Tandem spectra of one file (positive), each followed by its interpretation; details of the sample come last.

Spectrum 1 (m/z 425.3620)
- major, above 20% of base peak: 109.064 [C7H9O+],155.070 [C8H11O3+],127.075 [C7H11O2+]
- minor, below 20%: 215.855,305.288,289.767,133.926,172.861,107.085
Assignment: Likely DINCH, CC(C)CCCCCCOC(=O)C1CCCCC1C(=O)OCCCCCCC(C)C or a close isomer (C26H48O4, [M+H]+). Class: Fatty Acyls. Eluted at 24 s.
Chance of each structure for C26H48O4 [M+H]+: DINCH, CC(C)CCCCCCOC(=O)C1CCCCC1C(=O)OCCCCCCC(C)C 0.38 | bis(2,6-dimethylheptyl) cyclohexane-1,2-dicarboxylate, CC(C)CCCC(C)COC(=O)C1CCCCC1C(=O)OCC(C)CCCC(C)C 0.03 | something else 0.59

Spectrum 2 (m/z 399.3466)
- major, above 20% of base peak: 111.043 [C6H7O2+],101.059 [C5H9O2+],129.053
- minor, below 20%: 163.106,301.095,124.084
Assignment: Ion C24H47O4+, likely [M+H]+ of C24H46O4; structure open. Class: Fatty Acyls. Eluted at 24 s.
Chance of each structure for C24H46O4 [M+H]+: bis(7-methyloctyl) hexanedioate, CC(C)CCCCCCOC(=O)CCCCC(=O)OCCCCCCC(C)C 0.15 | something else 0.85

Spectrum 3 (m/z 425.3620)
- major, above 20% of base peak: 109.064 [C7H9O+],127.075 [C7H11O2+]
- minor, below 20%: 155.070 [C8H11O3+],216.844,156.892,108.044,320.799,119.046,161.978
Assignment: Likely DINCH, CC(C)CCCCCCOC(=O)C1CCCCC1C(=O)OCCCCCCC(C)C or a close isomer (C26H48O4, [M+H]+). Eluted at 26 s.
Chance of each structure for C26H48O4 [M+H]+: DINCH, CC(C)CCCCCCOC(=O)C1CCCCC1C(=O)OCCCCCCC(C)C 0.38 | bis(2,6-dimethylheptyl) cyclohexane-1,2-dicarboxylate, CC(C)CCCC(C)COC(=O)C1CCCCC1C(=O)OCC(C)CCCC(C)C 0.03 | something else 0.59

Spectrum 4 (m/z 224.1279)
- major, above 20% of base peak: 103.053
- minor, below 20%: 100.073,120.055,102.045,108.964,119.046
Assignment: By mass alone: 103.053 C8H7+. Tentative formulas, best first: C12H18NO3+ 0.22. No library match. Eluted at 27 s.

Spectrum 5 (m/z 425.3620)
- major, above 20% of base peak: 109.065 [C7H9O+],155.069 [C8H11O3+],127.075 [C7H11O2+]
- minor, below 20%: 230.119,157.877,109.098,290.845,297.249,176.055
Assignment: Likely DINCH, CC(C)CCCCCCOC(=O)C1CCCCC1C(=O)OCCCCCCC(C)C or a close isomer (C26H48O4, [M+H]+). Class: Fatty Acyls. Eluted at 32 s.
Chance of each structure for C26H48O4 [M+H]+: DINCH, CC(C)CCCCCCOC(=O)C1CCCCC1C(=O)OCCCCCCC(C)C 0.38 | bis(2,6-dimethylheptyl) cyclohexane-1,2-dicarboxylate, CC(C)CCCC(C)COC(=O)C1CCCCC1C(=O)OCC(C)CCCC(C)C 0.03 | something else 0.59

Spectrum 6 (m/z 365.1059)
- major, above 20% of base peak: 203.051 [C6H12NaO6+ loss of C6H10O5]
- minor, below 20%: 117.993,143.018 [C2H7O7+],130.047,127.021,188.090,216.127,141.038 [C3H9O6+],169.036,120.081,206.076,167.014,347.094,160.064
Assignment: Ion C12H22NaO11+, likely [M+Na]+ of C12H22O11; structure open. Class: Organooxygen compounds. Eluted at 62 s.

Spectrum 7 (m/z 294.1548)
- major, above 20% of base peak: 112.039 [C5H6NO2+ loss of C7H18O5],128.107 [C7H14NO+ loss of C5H10O6],100.039 [C4H6NO2+ loss of C8H18O5],114.053
- minor, below 20%: 230.137 [C11H20NO4+ loss of CH2O2 + H2O],138.056,116.104,100.112 [C6H14N+ loss of C6H10O7],108.044 [C6H6NO+ loss of C6H18O6],110.060 [C6H8NO+ loss of C6H16O6],123.067 [C7H9NO+•],125.046 [C6H7NO2+•],164.105 [C10H14NO+ loss of C2H10O6],113.021
Assignment: Ion formula probably C12H24NO7+. This spectrum alone may not be enough to confirm it. Eluted at 64 s.

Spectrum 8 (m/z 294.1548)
- major, above 20% of base peak: 112.039 [C5H6NO2+ loss of C7H18O5],128.106 [C7H14NO+ loss of C5H10O6],230.139 [C11H20NO4+ loss of CH2O2 + H2O],100.039 [C4H6NO2+ loss of C8H18O5],138.054 [C7H8NO2+ loss of C5H16O5],116.107 [C6H14NO+ loss of C6H10O6],161.068
- minor, below 20%: 109.028 [C6H5O2+ loss of C6H19NO5],164.106 [C10H14NO+ loss of C2H10O6],143.056,212.126 [C11H18NO3+ loss of CH6O4],126.092,124.112 [C8H14N+ loss of C4H10O7],170.116 [C9H16NO2+ loss of C3H8O5]
Assignment: Ion formula probably C12H24NO7+. This spectrum alone may not be enough to confirm it. Eluted at 65 s.

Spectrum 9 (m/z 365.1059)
- major, above 20% of base peak: 203.052 [C6H12NaO6+ loss of C6H10O5]
- minor, below 20%: 185.039,264.075,144.079,122.978,182.060,124.968,168.097,140.057,230.140,193.014,141.049,248.047,155.018
Assignment: Ion C12H22NaO11+, likely [M+Na]+ of C12H22O11; structure open. Eluted at 66 s.

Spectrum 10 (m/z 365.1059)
- major, above 20% of base peak: 203.052 [C6H12NaO6+ loss of C6H10O5],152.068,139.021
- minor, below 20%: 123.029 [C3H7O5+],202.042,143.031 [C4H8NaO4+],127.034,185.041 [C6H10NaO5+ loss of C6H12O6],127.021,109.013 [C2H5O5+],137.007 [C3H5O6+],158.059,181.035,124.988
Assignment: Ion C12H22NaO11+, likely [M+Na]+ of C12H22O11; structure open. Class: Organooxygen compounds. Eluted at 72 s.

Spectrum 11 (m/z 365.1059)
- major, above 20% of base peak: 203.051 [C6H12NaO6+ loss of C6H10O5],185.043 [C8H9O5+ loss of C4H13NaO6]
- minor, below 20%: 136.929,113.007,138.057,365.105 [C12H22NaO11+ (precursor)],143.016,107.085 [C8H11+],129.138,145.073,165.052 [C7H10NaO3+],155.018 [C3H7O7+],146.113,128.111
Assignment: Ion C12H22NaO11+, likely [M+Na]+ of C12H22O11; structure open. Eluted at 74 s.

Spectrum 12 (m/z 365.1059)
- major, above 20% of base peak: 203.051 [C6H12NaO6+ loss of C6H10O5]
- minor, below 20%: 141.070 [C11H9+],188.104,112.112,168.955,155.018 [C3H7O7+],134.974,143.019 [C2H7O7+],185.041 [C6H10NaO5+ loss of C6H12O6],190.082,175.089,130.067,120.052,158.056
Assignment: Ion C12H22NaO11+, likely [M+Na]+ of C12H22O11; structure open. Class: Organooxygen compounds. Eluted at 76 s.

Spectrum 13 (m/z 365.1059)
- major, above 20% of base peak: 203.052 [C6H12NaO6+ loss of C6H10O5],127.024 [C2H7O6+],210.106
- minor, below 20%: 236.089,113.012,234.890,101.009,140.106,151.024 [C4H7O6+],185.040,158.117,141.012,169.035 [C4H9O7+ loss of C8H13NaO4],120.044
Assignment: Ion C12H22NaO11+, likely [M+Na]+ of C12H22O11; structure open. This scan alone may not settle the call. Eluted at 78 s.

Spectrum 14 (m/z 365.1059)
- major, above 20% of base peak: 203.051 [C6H12NaO6+ loss of C6H10O5],140.106
- minor, below 20%: 119.065,185.039,112.112,143.017,157.074,138.052,144.104,247.125,157.031,121.065 [C8H9O+],167.015,155.018 [C3H7O7+]
Assignment: Ion C12H22NaO11+, likely [M+Na]+ of C12H22O11; structure open. Class: Organooxygen compounds. Eluted at 80 s.

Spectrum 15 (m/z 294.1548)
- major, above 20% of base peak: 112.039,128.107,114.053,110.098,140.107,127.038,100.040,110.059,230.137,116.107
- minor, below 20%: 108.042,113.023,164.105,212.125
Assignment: Mass differences fit CH2O2 + H2O to 230.137. By mass alone: 140.107 C8H14NO+, 128.107 C7H14NO+, 116.107 C6H14NO+, 100.040 C4H6NO2+. No formula scored well. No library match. Eluted at 81 s.

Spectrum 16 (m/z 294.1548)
- major, above 20% of base peak: 112.039 [C5H6NO2+ loss of C7H18O5],128.107 [C7H14NO+ loss of C5H10O6],114.053,138.055 [C7H8NO2+ loss of C5H16O5],100.112 [C6H14N+ loss of C6H10O7]
- minor, below 20%: 212.126 [C11H18NO3+ loss of CH6O4],100.039 [C4H6NO2+ loss of C8H18O5],156.065 [C7H10NO3+ loss of C5H14O4],170.116 [C9H16NO2+ loss of C3H8O5],230.137 [C11H20NO4+ loss of CH2O2 + H2O],127.037,109.029 [C6H5O2+ loss of C6H19NO5],161.068,116.105
Assignment: Ion formula probably C12H24NO7+. This spectrum alone may not be enough to confirm it. Eluted at 82 s.

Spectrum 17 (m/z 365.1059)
- major, above 20% of base peak: 203.051 [C6H12NaO6+ loss of C6H10O5],112.112,121.100
- minor, below 20%: 130.063,167.017 [C4H7O7+ loss of C8H15NaO4],138.052,117.070 [C9H9+],347.087,152.071,218.083,185.035,161.056,285.131,125.023 [C6H5O3+]
Assignment: Ion C12H22NaO11+, likely [M+Na]+ of C12H22O11; structure open. Class: Organooxygen compounds. Eluted at 83 s.

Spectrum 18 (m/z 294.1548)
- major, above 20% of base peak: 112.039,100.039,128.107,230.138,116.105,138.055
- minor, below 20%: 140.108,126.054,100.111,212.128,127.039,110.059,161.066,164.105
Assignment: Mass differences fit CH2O2 + H2O to 230.138. Tentative formulas, best first: C12H24NO7+ 0.60. If C12H24NO7+: assigned ions: 230.138 C11H20NO4+, 212.128 C11H18NO3+, 127.039 C6H7O3+. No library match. Eluted at 83 s.

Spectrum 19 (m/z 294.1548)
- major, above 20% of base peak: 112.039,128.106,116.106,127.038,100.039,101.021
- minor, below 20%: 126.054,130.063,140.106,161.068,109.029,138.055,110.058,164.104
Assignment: By mass alone: 100.039 C4H6NO2+. Tentative formulas, best first: C12H24NO7+ 0.47. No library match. Eluted at 86 s.

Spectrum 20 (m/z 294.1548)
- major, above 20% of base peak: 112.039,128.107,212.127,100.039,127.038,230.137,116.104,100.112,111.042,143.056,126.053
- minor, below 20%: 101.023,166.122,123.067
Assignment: Mass differences fit CH2O2 + H2O to 230.137. Tentative formulas, best first: C12H24NO7+ 0.51. If C12H24NO7+: fragment formulas: 230.137 C11H20NO4+, 212.127 C11H18NO3+, 166.122 C10H16NO+, 127.038 C6H7O3+, 101.023 C4H5O3+. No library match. Eluted at 88 s.

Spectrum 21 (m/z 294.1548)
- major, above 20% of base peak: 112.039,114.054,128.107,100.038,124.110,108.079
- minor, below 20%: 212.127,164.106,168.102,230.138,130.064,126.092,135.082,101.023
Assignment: Mass differences fit CH2O2 + H2O to 230.138. Tentative formulas, best first: C12H24NO7+ 0.57. If C12H24NO7+: fragment formulas: 230.138 C11H20NO4+, 212.127 C11H18NO3+, 168.102 C9H14NO2+, 164.106 C10H14NO+, 101.023 C4H5O3+. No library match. Eluted at 89 s.

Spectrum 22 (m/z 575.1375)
- major, above 20% of base peak: 275.040 [C10H11O9+],233.042 [C10H10NaO5+],245.092 [C16H14NaO+],281.104,395.092 [C16H20NaO10+ loss of C9H8O4],118.084,398.080 [C15H19NaO11+•],249.055 [C16H9O3+],170.993,233.008,215.015 [C6H8NaO7+],505.956,241.031 [C8H10NaO7+],245.124
Assignment: Ion formula probably C25H28NaO14+. Eluted at 96 s.

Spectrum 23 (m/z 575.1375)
- major, above 20% of base peak: 275.040 [C10H11O9+],155.018 [C3H7O7+],100.076,127.041,233.043 [C12H9O5+],249.043,293.046 [C8H14NaO10+],335.053 [C17H12NaO6+],130.068,281.105,215.030 [C10H8NaO4+],377.065,351.110,238.964 [C3H4NaO11+]
Assignment: Ion formula probably C25H28NaO14+. This scan alone may not settle the call. Eluted at 97 s.

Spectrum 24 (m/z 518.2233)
- major, above 20% of base peak: 191.070 [C11H11O3+],175.038 [C10H7O3+],104.106 [C5H14NO+],119.048 [C8H7O+]
- minor, below 20%: 163.075 [C10H11O2+],219.065 [C12H11O4+],518.221 [C23H36NO12+ (precursor)],147.043 [C9H7O2+],132.101,237.074,356.166,209.081,193.048,149.059
Assignment: Ion C23H36NO12+, likely [M]+ of C23H36NO12; structure open. Eluted at 98 s.

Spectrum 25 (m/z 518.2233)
- major, above 20% of base peak: 191.070 [C11H11O3+],175.039 [C10H7O3+],163.075 [C10H11O2+]
- minor, below 20%: 219.065 [C12H11O4+],104.106 [C5H14NO+],119.049 [C8H7O+],147.044 [C9H7O2+],518.221 [C23H36NO12+ (precursor)],237.074,279.083,179.069,209.080,149.058,356.169
Assignment: Ion C23H36NO12+, likely [M]+ of C23H36NO12; structure open. Eluted at 99 s.

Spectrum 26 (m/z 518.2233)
- major, above 20% of base peak: 191.070 [C11H11O3+],175.039 [C10H7O3+],104.106 [C5H14NO+],163.075 [C10H11O2+],119.049 [C8H7O+]
- minor, below 20%: 518.223 [C23H36NO12+ (precursor)],147.044 [C9H7O2+],219.064 [C12H11O4+],101.021,149.061,209.080,132.101,237.073,193.049
Assignment: Ion C23H36NO12+, likely [M]+ of C23H36NO12; structure open. Eluted at 99 s.

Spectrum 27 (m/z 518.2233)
- major, above 20% of base peak: 191.070 [C11H11O3+],175.039 [C10H7O3+],163.075 [C10H11O2+],119.049 [C8H7O+]
- minor, below 20%: 147.044 [C9H7O2+],219.065 [C12H11O4+],104.106 [C5H14NO+],518.221 [C23H36NO12+ (precursor)],132.101 [C6H14NO2+],113.022 [C5H5O3+],149.060,237.076,101.023,131.047
Assignment: Ion C23H36NO12+, likely [M]+ of C23H36NO12; structure open. Eluted at 101 s.

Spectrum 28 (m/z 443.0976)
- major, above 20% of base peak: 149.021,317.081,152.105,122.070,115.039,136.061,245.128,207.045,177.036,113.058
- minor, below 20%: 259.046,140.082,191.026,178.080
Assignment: By mass alone: 122.070 C6H8N3+, 115.039 C5H7O3+. No formula scored well. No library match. Eluted at 102 s.

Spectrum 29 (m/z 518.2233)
- major, above 20% of base peak: 191.070 [C11H11O3+],175.039 [C10H7O3+],163.075 [C10H11O2+]
- minor, below 20%: 219.065 [C12H11O4+],147.044 [C9H7O2+],119.049 [C8H7O+],104.106 [C5H14NO+],518.218 [C23H36NO12+ (precursor)],237.075 [C12H13O5+],209.080,149.059,113.021,189.054,132.101
Assignment: Ion C23H36NO12+, likely [M]+ of C23H36NO12; structure open. Eluted at 102 s.

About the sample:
Sample origin: Oldenlandia diffusa
Acquired on: 6545 Q-TOF LC/MS
Study design: Herbal medicine extract of Oldenlandia diffusa (BHSSC) was prepared with 50% ethanol and profiled by LC-Q-TOF in positive ion mode. Five replicate data-dependent acquisition runs are provided with no comparison groups.
Preparation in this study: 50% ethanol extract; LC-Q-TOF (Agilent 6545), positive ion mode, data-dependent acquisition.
Extract: 50% ethanol
Material: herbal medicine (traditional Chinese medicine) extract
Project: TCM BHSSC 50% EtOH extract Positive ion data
Keywords: TCM, 50% EtOH extract
MassIVE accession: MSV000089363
